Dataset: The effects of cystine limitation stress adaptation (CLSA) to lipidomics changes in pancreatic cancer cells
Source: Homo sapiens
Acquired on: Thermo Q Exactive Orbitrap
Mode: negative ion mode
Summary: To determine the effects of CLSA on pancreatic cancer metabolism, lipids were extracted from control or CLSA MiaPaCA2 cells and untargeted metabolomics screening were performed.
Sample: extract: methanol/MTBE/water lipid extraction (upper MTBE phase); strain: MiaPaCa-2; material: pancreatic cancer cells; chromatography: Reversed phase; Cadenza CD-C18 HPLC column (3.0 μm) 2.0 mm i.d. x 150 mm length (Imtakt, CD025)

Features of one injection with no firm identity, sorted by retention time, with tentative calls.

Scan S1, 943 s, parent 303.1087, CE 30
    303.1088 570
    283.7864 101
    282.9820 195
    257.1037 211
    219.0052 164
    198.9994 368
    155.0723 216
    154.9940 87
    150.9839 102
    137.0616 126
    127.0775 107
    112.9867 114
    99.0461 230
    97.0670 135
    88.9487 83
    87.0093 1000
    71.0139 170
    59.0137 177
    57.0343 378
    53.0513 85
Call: Neutral losses: CH2O2 to 257.1037, C6H8O6 to 127.0775. Fragments with one fitting formula: 137.0616 C8H9O2-, 87.0093 C3H3O3-, 71.0139 C3H3O2-, 59.0137 C2H3O2-, 57.0343 C3H5O-. No formula scored well. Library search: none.

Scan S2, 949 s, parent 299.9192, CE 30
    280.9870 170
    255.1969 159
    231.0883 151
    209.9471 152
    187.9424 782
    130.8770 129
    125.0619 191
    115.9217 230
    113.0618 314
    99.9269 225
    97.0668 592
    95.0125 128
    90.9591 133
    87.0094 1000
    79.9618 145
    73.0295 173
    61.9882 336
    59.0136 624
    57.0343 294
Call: Fragments with one fitting formula: 87.0094 C3H3O3-, 73.0295 C3H5O2-, 59.0136 C2H3O2-, 57.0343 C3H5O-. No formula scored well. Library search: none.

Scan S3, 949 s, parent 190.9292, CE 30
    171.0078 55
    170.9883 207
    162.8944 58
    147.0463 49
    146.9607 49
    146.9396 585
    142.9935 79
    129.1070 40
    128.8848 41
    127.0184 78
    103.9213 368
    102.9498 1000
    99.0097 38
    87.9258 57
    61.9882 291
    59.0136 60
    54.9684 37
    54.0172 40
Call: Likely inorganic or metal-containing ion. (p = 0.80)
